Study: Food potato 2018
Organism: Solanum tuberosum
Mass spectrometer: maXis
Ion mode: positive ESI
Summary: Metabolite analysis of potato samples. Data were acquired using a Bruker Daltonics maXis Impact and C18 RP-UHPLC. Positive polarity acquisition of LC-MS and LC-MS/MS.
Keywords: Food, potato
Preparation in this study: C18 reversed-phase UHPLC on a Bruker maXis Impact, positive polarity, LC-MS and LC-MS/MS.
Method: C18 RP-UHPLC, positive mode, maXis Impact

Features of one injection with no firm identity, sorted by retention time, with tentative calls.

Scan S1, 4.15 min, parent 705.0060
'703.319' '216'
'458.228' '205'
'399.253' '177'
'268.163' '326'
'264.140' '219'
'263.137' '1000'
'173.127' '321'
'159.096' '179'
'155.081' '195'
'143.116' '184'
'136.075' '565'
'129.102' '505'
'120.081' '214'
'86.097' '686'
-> Fragments with one fitting formula: 86.097 C5H12N+. Formula: undetermined. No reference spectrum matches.

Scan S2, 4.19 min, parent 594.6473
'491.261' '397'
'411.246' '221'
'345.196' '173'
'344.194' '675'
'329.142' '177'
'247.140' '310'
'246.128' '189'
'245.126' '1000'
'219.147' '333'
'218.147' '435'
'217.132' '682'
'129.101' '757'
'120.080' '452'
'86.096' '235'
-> Fragments with one fitting formula: 86.096 C5H12N+. Formula: undetermined. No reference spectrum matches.

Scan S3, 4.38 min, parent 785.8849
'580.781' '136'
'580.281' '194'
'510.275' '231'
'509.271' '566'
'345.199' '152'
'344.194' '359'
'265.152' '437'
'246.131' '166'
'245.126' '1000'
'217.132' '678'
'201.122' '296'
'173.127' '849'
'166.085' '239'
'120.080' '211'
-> Formula: undetermined. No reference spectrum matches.

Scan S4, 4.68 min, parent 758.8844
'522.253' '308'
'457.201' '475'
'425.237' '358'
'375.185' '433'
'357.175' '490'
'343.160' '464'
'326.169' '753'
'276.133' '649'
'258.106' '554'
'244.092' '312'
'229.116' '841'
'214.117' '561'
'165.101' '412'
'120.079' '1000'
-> Formula: undetermined. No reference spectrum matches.
